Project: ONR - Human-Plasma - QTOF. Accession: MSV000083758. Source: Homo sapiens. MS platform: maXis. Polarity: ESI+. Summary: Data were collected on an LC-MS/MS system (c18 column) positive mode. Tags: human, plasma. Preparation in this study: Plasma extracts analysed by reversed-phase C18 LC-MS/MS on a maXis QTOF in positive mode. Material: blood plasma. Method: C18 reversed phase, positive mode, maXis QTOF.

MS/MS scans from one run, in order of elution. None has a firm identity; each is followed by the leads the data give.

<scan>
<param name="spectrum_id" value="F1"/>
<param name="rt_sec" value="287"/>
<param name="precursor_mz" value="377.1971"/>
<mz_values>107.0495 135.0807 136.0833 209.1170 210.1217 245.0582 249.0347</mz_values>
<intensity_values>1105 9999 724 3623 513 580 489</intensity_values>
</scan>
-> Fragment formulas: 209.1170 C12H17O3+, 135.0807 C9H11O+, 107.0495 C7H7O+. Likely Bisphenol A bis(2,3-dihydroxypropyl) ether, CC(C)(c1ccc(OCC(O)CO)cc1)c1ccc(OCC(O)CO)cc1 (C21H28O6, [M+H]+). Class: Benzene and substituted derivatives.
Chance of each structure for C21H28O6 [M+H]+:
- Bisphenol A bis(2,3-dihydroxypropyl) ether, CC(C)(c1ccc(OCC(O)CO)cc1)c1ccc(OCC(O)CO)cc1 (85%)
- none of these (15%)

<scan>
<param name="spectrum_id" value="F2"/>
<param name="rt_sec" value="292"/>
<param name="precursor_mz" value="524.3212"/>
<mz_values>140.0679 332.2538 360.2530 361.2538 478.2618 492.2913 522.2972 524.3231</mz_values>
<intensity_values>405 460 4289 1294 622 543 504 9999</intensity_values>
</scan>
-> Likely formula C28H45NO8 ([M+H]+, ion C28H46NO8+). This scan alone may not settle the call.

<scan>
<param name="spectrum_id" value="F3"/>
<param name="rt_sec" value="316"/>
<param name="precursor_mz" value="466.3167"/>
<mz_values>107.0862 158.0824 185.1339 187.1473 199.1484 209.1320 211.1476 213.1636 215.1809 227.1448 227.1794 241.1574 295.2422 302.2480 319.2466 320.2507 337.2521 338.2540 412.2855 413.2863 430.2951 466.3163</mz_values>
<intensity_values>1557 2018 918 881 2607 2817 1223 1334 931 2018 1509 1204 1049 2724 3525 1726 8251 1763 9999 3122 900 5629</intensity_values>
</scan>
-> Main product ions: 412.2855 C26H38NO3+, 209.1320 C16H17+. Likely glycocholic acid, CC(CCC(=O)NCC(=O)O)C1CCC2C3C(O)CC4CC(O)CCC4(C)C3CC(O)C12C (C26H43NO6, [M+H]+). Class: Steroids and steroid derivatives.
Chance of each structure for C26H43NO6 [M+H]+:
- glycocholic acid, CC(CCC(=O)NCC(=O)O)C1CCC2C3C(O)CC4CC(O)CCC4(C)C3CC(O)C12C (88%)
- none of these (12%)

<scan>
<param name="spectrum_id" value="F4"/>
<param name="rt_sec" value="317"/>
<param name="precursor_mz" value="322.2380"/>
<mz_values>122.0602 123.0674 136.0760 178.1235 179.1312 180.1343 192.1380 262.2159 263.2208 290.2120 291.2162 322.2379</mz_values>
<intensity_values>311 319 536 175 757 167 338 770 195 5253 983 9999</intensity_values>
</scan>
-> Main product ions: 290.2120 C18H28NO2+, 136.0760 C8H10NO+. Tentatively methyl 12-(5-hydroxy-6-methyl-2-pyridinyl)dodecanoate, COC(=O)CCCCCCCCCCCc1ccc(O)c(C)n1 or a related isomer (C19H31NO3, [M+H]+).
Chance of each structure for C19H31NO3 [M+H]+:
- methyl 12-(5-hydroxy-6-methyl-2-pyridinyl)dodecanoate, COC(=O)CCCCCCCCCCCc1ccc(O)c(C)n1 (27%)
- none of these (73%)

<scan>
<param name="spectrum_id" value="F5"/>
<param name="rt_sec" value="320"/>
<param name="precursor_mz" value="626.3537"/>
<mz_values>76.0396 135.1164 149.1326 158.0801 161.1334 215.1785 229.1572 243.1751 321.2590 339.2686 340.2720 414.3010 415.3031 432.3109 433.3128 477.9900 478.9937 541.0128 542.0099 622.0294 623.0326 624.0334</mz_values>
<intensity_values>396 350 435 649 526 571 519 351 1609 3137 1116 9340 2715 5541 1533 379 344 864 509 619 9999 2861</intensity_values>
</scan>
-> Assigned ions: 432.3109 C26H42NO4+, 414.3010 C26H40NO3+, 339.2686 C24H35O+, 321.2590 C24H33+, 161.1334 C12H17+, 149.1326 C11H17+. Likely formula C32H51NO11 ([M+H]+, ion C32H52NO11+). Class: Steroids and steroid derivatives.
Chance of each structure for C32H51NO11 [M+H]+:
- Glycochenodeoxycholic acid 3-glucuronide, CC(CCC(=O)NCC(=O)O)C1CCC2C3C(O)CC4CC(OC5OC(C(=O)O)C(O)C(O)C5O)CCC4(C)C3CCC12C (23%)
- CC(CCC(=O)NCC(=O)O)C1CCC2C3CCC4CC(OC5OC(C(=O)O)C(O)C(O)C5O)CCC4(C)C3CC(O)C12C (in silico) (8%)
- none of these (69%)

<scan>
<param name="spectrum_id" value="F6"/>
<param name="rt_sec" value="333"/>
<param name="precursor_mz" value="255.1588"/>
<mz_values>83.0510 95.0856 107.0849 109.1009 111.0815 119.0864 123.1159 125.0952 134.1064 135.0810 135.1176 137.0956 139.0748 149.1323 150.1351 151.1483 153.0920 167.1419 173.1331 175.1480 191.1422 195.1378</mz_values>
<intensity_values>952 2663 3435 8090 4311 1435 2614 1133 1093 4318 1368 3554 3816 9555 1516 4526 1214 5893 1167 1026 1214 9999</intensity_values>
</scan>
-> Assigned ions: 195.1378 C12H19O2+, 149.1323 C11H17+. Likely formula C14H22O4 ([M+H]+, ion C14H23O4+).

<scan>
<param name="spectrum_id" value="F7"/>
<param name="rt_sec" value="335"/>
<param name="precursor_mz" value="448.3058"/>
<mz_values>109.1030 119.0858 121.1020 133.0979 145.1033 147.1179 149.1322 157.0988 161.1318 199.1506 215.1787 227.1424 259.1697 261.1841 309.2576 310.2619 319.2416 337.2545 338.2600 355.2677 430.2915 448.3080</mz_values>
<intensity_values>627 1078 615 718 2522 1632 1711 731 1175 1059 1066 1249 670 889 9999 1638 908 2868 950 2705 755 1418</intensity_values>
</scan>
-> Ion formula probably C26H42NO5+. This spectrum alone may not be enough to confirm it.

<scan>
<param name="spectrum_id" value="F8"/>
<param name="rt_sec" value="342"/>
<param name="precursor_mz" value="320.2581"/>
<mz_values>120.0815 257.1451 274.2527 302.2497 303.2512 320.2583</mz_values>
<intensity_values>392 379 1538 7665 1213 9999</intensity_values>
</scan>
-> Peaks explained: 274.2527 C19H32N+, 120.0815 C8H10N+. Likely formula C20H33NO2 ([M+H]+, ion C20H34NO2+).
